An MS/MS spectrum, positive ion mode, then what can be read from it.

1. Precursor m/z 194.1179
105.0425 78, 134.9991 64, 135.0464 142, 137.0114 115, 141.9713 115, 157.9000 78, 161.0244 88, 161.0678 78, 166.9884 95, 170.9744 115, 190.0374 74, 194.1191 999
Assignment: Tentative composition C11H16NO2+. This scan alone may not settle the call. Eluted at 25 s.

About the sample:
Instrument: maXis
This injection: run type: blank
Dataset: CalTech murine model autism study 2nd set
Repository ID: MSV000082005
